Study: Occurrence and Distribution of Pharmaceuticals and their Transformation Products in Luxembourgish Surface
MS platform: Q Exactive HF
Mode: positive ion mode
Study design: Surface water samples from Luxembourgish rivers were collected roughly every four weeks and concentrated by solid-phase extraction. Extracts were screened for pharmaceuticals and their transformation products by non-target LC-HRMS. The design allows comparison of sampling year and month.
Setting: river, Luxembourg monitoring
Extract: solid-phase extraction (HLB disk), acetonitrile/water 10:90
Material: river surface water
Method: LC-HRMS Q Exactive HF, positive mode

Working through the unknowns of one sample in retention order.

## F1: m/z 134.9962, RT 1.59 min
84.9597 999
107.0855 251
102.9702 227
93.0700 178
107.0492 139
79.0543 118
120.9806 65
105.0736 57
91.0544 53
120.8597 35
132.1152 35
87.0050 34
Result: Likely inorganic or metal-containing ion.

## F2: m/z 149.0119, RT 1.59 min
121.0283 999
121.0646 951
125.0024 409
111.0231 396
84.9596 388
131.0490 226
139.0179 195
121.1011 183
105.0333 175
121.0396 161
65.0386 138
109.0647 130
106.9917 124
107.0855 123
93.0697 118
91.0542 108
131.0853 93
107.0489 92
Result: No confident formula. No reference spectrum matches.

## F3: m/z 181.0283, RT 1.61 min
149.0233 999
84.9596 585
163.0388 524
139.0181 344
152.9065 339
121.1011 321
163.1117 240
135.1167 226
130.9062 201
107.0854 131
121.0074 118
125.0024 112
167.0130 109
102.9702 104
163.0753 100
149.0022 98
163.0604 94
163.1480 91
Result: Probably not a sample metabolite as such: calcium adduct ion, CaC6H9N2O2+.

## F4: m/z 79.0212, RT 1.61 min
79.0211 999 C2H7OS+ precursor
63.9978 542
61.0107 185 C2H5S+
62.0185 41
62.9900 19
Result: Best structure, with high confidence: Dimethyl sulfoxide, C[S+](C)[O-] (C2H6OS, [M+H]+).
Structure candidates for C2H6OS [M+H]+, most likely first: Dimethyl sulfoxide, C[S+](C)[O-], p=90%; other, p=10%

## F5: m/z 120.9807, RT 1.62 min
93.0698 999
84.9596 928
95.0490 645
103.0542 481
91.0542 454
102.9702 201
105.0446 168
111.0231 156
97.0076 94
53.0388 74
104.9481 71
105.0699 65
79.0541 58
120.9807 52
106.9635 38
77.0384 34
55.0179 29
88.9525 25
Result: Likely inorganic or metal-containing ion. This scan alone may not settle the call.

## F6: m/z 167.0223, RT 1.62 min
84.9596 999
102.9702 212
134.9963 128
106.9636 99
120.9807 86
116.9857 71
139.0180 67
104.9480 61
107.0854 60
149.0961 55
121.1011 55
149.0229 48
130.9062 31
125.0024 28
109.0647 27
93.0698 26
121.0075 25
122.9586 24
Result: Probably not a sample metabolite as such: calcium adduct ion, CaC3H11O5+.

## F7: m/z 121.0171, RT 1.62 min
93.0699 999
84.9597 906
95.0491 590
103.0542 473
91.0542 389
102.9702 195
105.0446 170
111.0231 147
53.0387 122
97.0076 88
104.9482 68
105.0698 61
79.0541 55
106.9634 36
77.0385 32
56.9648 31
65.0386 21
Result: Probably not a sample metabolite as such: calcium adduct ion, CaC3H8NNa+. This scan alone may not settle the call.

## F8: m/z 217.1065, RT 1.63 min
155.0701 999 C8H11O3+
217.1065 878 C10H17O5+ precursor
173.0807 839 C8H13O4+
111.0440 416 C6H7O2+
180.9014 267
129.0545 170 C6H9O3+
89.0597 157 C4H9O2+
199.0963 92 C10H15O4+
101.0597 77 C5H9O2+
83.0491 57 C5H7O+
83.0854 45 C6H11+
85.0648 42 C5H9O+
55.0544 35
89.0232 25
184.9061 25
127.0749 22
111.0802 22
Result: Tentatively Lactone G (AA-DEG), O=C1CCCCC(=O)OCCOCCO1 or a related isomer (C10H16O5, [M+H]+).
Structure candidates for C10H16O5 [M+H]+, most likely first: Lactone G (AA-DEG), O=C1CCCCC(=O)OCCOCCO1, p=47%; other, p=53%

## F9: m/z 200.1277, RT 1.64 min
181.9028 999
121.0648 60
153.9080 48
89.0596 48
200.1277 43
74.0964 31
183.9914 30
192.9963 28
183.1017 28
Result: Best ion formula, uncertain: C10H18NO3+. Some main peaks are unassigned, so the spectrum may be mixed.

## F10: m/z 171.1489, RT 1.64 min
171.1489 999 C9H19N2O+ precursor
89.0709 405 C3H9N2O+
157.0177 367
72.0443 179 C3H6NO+
57.0700 60 C4H9+
83.0855 53 C6H11+
73.0283 42
125.0961 40 C8H13O+
87.0440 37
153.0909 32
88.9526 31
69.0699 30 C5H9+
106.9635 25
143.0019 23
111.0802 21 C7H11O+
114.9707 20
152.9066 19
128.9865 19
Result: Tentatively 3-Cyclohexyl-1,1-dimethylurea, CN(C)C(=O)NC1CCCCC1 or a related isomer (C9H18N2O, [M+H]+).
Structure candidates for C9H18N2O [M+H]+, most likely first: 3-Cyclohexyl-1,1-dimethylurea, CN(C)C(=O)NC1CCCCC1, p=29%; other, p=71%

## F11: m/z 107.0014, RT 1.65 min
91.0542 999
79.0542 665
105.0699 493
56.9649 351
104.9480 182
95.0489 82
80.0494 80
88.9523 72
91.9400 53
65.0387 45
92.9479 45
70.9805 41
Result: Likely inorganic or metal-containing ion. This scan alone may not settle the call.

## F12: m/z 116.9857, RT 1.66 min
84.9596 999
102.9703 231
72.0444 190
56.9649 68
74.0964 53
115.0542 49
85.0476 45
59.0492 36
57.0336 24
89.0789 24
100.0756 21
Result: Likely inorganic or metal-containing ion.

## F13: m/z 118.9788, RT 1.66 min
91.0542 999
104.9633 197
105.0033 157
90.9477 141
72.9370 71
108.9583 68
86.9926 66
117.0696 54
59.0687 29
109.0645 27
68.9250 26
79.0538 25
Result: Probably not a sample metabolite as such: iron adduct ion, FeC2H7O2+. This scan alone may not settle the call.

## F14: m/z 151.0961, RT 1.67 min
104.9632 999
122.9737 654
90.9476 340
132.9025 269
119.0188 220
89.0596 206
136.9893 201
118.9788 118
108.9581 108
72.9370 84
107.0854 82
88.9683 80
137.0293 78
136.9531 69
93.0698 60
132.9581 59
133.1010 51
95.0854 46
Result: C6H15O4+; most likely C6H14O4 as [M+H]+. No structure assigned. Some main peaks are unassigned, so the spectrum may be mixed.

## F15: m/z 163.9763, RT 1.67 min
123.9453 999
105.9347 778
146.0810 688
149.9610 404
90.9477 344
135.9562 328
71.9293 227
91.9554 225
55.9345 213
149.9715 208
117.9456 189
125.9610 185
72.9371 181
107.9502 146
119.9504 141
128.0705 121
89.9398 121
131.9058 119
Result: Likely inorganic or metal-containing ion.

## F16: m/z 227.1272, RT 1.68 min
121.0646 999 C8H9O+
89.0596 326 C4H9O2+
93.0698 205 C7H9+
165.0910 155 C10H13O2+
91.0542 68 C7H7+
109.1012 67 C8H13+
95.0854 62 C7H11+
95.0491 57 C6H7O+
81.0699 45 C6H9+
83.0854 42 C6H11+
139.0752 41 C8H11O2+
180.9016 40
227.1259 39 C12H19O4+ precursor
149.1322 37
135.1164 33
209.1543 30
163.1113 27
69.0698 27
Result: C12H19O4+; most likely C12H18O4 as [M+H]+. No structure assigned.
Structure candidates for C12H18O4 [M+H]+, most likely first: 2-[2-(2-phenoxyethoxy)ethoxy]ethanol, OCCOCCOCCOc1ccccc1, p=43%; other, p=57%

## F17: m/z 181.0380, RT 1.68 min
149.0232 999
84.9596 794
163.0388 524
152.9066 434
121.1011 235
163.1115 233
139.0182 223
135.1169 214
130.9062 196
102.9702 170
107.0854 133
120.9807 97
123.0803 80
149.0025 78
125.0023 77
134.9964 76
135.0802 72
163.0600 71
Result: Probably not a sample metabolite as such: calcium adduct ion, CaC4H13O5+.

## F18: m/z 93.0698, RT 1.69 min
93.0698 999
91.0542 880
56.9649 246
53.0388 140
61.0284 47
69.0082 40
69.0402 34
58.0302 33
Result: The ion is C7H9+.

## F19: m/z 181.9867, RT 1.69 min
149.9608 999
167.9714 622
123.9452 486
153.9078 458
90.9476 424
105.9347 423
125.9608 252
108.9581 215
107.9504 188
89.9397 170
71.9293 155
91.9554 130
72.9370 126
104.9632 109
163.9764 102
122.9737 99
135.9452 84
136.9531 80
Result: Likely inorganic or metal-containing ion.

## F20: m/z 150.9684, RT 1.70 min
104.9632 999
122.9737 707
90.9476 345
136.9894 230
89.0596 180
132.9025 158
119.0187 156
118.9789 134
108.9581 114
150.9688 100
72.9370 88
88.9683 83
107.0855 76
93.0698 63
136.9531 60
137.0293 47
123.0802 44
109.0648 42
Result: Likely inorganic or metal-containing ion.

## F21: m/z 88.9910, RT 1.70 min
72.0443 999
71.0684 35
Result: Likely inorganic or metal-containing ion. This scan alone may not settle the call.

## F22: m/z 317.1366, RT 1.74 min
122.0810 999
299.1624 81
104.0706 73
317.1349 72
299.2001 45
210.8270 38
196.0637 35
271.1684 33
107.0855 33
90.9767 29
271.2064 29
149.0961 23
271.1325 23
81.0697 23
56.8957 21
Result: Low-mass fragments fit 122.0810 C4H12NO3+, 104.0706 C4H10NO2+. No confident formula. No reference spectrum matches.

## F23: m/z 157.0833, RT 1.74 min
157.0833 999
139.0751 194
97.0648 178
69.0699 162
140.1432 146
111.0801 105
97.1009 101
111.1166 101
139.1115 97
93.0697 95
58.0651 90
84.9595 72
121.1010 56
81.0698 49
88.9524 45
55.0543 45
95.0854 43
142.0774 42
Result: Best ion formula, uncertain: C6H14NaO3+. This scan alone may not settle the call.

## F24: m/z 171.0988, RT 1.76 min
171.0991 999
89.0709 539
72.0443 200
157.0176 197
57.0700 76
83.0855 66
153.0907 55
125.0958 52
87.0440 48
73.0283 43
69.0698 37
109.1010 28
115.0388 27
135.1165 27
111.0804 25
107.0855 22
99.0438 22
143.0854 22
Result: Low-mass fragments fit 57.0700 C4H9+. No confident formula. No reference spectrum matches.

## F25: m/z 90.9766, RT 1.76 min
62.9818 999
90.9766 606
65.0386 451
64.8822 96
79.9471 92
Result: Likely inorganic or metal-containing ion.
